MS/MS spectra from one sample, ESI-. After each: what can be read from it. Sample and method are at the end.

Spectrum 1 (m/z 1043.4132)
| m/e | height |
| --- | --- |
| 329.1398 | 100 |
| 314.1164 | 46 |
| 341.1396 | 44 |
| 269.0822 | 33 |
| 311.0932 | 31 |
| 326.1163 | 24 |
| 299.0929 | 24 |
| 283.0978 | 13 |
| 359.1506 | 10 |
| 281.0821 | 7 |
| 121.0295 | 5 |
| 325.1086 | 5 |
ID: Best ion formula, uncertain: C52H67O22-. Energy setting: 27.5.
Assigned peaks: m/z 121.0295 C7H5O2-; m/z 269.0822 C16H13O4-; m/z 281.0821 C17H13O4-; m/z 283.0978 C17H15O4-; m/z 299.0929 C17H15O5-; m/z 311.0932 C18H15O5-; m/z 314.1164 C18H18O5-•; m/z 325.1086 C19H17O5-; m/z 326.1163 C19H18O5-•; m/z 329.1398 C19H21O5-; m/z 341.1396 C20H21O5-; m/z 359.1506 C20H23O6-

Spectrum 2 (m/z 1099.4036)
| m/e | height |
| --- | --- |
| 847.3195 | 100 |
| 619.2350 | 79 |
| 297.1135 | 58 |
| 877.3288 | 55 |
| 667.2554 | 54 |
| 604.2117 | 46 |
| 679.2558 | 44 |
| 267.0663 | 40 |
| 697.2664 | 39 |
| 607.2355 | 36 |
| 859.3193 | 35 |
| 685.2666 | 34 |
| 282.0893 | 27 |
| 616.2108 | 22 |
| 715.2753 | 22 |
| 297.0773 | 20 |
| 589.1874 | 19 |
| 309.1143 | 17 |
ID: Best ion formula, uncertain: C54H67O24-. Energy setting: 27.5.
Assigned peaks: m/z 267.0663 C16H11O4-; m/z 282.0893 C17H14O4-•; m/z 297.0773 C17H13O5-; m/z 297.1135 C18H17O4-; m/z 309.1143 C19H17O4-; m/z 607.2355 C37H35O8-; m/z 616.2108 C38H32O8-•; m/z 619.2350 C38H35O8-; m/z 667.2554 C39H39O10-; m/z 679.2558 C40H39O10-; m/z 685.2666 C39H41O11-; m/z 697.2664 C40H41O11-; m/z 715.2753 C40H43O12-; m/z 847.3195 C45H51O16-; m/z 859.3193 C46H51O16-; m/z 877.3288 C46H53O17-

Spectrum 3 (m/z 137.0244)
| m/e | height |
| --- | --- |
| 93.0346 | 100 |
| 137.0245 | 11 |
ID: [M-H]- of C7H6O3; best candidate, uncertain: Salicylic acid, O=C(O)c1ccccc1O. Energy setting: 27.5.
Assigned peaks: m/z 93.0346 C6H5O- (loss of CO2); m/z 137.0245 C7H5O3- (precursor)
Chance of each structure for C7H6O3 [M-H]-: Salicylic acid, O=C(O)c1ccccc1O 52%; 4-Hydroxybenzoic acid, O=C(O)c1ccc(O)cc1 18%; O=C(O)C1=CC(=CO)C=C1 5%; not listed 25%

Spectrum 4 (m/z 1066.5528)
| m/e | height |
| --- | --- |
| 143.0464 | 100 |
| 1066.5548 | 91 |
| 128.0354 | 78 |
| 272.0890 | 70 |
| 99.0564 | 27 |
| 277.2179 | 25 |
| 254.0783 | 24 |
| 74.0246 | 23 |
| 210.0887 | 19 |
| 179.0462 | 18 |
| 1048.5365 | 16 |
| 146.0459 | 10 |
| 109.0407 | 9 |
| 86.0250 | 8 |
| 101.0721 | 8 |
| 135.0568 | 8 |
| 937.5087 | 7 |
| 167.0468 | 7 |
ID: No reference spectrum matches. No confident formula. By mass alone: 146.0459 C5H8NO4-, 143.0464 C5H7N2O3-, 128.0354 C5H6NO3-, 109.0407 C5H5N2O-, 101.0721 C4H9N2O-, 99.0564 C4H7N2O-, 86.0250 C3H4NO2-, 74.0246 C2H4NO2-. Commonly read as 74.0246 (glycinate), though other structures fit. Energy setting: 27.5.

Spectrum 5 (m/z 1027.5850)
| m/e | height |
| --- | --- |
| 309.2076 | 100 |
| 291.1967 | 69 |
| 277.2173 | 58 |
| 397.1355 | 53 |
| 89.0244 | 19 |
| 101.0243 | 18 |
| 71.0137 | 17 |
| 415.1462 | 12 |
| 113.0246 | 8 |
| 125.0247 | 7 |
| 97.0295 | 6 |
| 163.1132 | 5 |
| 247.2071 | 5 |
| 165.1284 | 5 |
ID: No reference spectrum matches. No confident formula. By mass alone: 165.1284 C11H17O-, 163.1132 C11H15O-, 125.0247 C6H5O3-, 113.0246 C5H5O3-, 101.0243 C4H5O3-, 97.0295 C5H5O2-, 89.0244 C3H5O3-, 71.0137 C3H3O2-. Commonly read as 89.0244 (lactate), though other structures fit. Energy setting: 27.5.

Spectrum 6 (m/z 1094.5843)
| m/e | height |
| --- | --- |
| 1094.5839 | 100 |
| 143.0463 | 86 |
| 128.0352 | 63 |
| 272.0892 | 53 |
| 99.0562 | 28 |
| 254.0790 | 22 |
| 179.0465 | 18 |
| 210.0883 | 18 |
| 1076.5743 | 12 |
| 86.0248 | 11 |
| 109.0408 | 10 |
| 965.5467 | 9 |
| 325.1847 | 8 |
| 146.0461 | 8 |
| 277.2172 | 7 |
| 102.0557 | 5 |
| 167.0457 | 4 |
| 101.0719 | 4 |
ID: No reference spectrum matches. No confident formula. Precursor loses H2O to 1076.5743. By mass alone: 167.0457 C7H7N2O3-, 146.0461 C5H8NO4-, 143.0463 C5H7N2O3-, 128.0352 C5H6NO3-, 109.0408 C5H5N2O-, 102.0557 C4H8NO2-, 99.0562 C4H7N2O-, 86.0248 C3H4NO2-. Energy setting: 27.5.

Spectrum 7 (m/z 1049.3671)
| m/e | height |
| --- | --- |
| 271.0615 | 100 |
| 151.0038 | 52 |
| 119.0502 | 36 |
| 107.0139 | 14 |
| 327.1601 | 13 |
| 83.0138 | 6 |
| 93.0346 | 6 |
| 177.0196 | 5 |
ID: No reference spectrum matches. No confident formula. By mass alone: 93.0346 C6H5O-, 83.0138 C4H3O2-. Energy setting: 27.5.

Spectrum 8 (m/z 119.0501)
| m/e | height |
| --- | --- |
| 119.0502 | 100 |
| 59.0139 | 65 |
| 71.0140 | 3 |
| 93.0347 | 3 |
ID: Composition C8H7O-; not identified further. Energy setting: 27.5.

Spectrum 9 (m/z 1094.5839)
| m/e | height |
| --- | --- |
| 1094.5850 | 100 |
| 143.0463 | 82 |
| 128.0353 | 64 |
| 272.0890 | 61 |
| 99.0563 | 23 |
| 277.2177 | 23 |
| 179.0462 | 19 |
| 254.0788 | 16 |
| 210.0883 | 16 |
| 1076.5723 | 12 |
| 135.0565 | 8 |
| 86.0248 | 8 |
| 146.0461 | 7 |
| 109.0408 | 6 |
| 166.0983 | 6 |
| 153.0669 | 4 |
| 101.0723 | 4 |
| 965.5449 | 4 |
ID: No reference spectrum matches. No confident formula. Precursor loses H2O to 1076.5723. By mass alone: 166.0983 C8H12N3O-, 146.0461 C5H8NO4-, 143.0463 C5H7N2O3-, 128.0353 C5H6NO3-, 109.0408 C5H5N2O-, 99.0563 C4H7N2O-, 86.0248 C3H4NO2-. Energy setting: 27.5.

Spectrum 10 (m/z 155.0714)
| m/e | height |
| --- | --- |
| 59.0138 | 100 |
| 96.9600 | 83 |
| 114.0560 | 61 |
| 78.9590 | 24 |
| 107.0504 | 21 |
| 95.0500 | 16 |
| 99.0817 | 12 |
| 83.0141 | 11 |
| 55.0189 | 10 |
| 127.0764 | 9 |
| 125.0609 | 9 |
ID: Composition C8H11O3-; not identified further. Some main peaks are unassigned, so the spectrum may be mixed. Energy setting: 27.5.

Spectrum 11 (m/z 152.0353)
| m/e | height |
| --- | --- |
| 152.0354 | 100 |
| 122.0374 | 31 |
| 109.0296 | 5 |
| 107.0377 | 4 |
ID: Composition C7H6NO3-; not identified further. Energy setting: 27.5.

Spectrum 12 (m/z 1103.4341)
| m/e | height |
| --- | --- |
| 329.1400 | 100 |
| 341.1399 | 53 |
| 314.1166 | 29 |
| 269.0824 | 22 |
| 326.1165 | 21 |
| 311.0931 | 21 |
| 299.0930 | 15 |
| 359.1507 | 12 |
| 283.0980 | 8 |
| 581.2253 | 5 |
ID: Best ion formula, uncertain: C54H71O24-. Energy setting: 27.5.
Assigned peaks: m/z 269.0824 C16H13O4-; m/z 283.0980 C17H15O4-; m/z 299.0930 C17H15O5-; m/z 311.0931 C18H15O5-; m/z 314.1166 C18H18O5-•; m/z 326.1165 C19H18O5-•; m/z 329.1400 C19H21O5-; m/z 341.1399 C20H21O5-; m/z 359.1507 C20H23O6-

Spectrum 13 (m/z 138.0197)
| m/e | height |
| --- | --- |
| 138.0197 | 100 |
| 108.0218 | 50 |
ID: C6H4NO3-; most likely C6H5NO3 as [M-H]-. No structure assigned. Energy setting: 27.5.

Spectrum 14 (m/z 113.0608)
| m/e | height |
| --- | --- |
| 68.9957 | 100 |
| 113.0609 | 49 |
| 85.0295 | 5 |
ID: C6H9O2-; most likely C6H10O2 as [M-H]-. No structure assigned. Some main peaks are unassigned, so the spectrum may be mixed. Energy setting: 27.5.

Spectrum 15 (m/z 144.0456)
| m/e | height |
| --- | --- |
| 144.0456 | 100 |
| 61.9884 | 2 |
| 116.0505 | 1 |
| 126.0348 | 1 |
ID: Composition C9H6NO-; not identified further. Energy setting: 27.5.

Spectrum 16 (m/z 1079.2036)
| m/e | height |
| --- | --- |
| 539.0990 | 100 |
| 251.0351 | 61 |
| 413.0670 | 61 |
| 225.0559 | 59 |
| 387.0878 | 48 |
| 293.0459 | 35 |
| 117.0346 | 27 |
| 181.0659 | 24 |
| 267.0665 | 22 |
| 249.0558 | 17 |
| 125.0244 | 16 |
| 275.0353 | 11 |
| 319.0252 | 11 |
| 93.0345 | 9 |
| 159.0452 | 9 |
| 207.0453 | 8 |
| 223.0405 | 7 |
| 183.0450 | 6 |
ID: Possibly a dimer of the ion at 539.0990. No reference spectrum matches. No confident formula. By mass alone: 125.0244 C6H5O3-, 93.0345 C6H5O-. Energy setting: 27.5.

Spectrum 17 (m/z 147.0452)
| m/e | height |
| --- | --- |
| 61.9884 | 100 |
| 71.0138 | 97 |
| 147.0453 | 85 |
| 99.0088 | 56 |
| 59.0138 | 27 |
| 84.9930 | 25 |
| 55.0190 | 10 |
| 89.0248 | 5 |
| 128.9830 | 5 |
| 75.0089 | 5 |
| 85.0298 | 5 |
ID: Composition C9H7O2-; not identified further. Energy setting: 27.5.

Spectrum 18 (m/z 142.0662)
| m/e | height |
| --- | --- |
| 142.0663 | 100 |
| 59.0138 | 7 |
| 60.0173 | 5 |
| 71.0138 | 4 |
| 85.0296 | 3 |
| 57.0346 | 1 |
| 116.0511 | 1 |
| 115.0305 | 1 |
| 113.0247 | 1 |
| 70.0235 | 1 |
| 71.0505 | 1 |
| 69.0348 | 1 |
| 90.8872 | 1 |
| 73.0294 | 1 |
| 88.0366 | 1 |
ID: C10H8N-; most likely C10H9N as [M-H]-. No structure assigned. Energy setting: 27.5.

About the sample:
Source given for the study: Cycas revoluta
Instrument: Q Exactive
Data set: Reference metabolome of Cycas revoluta, several tissues, redundant spectra removed
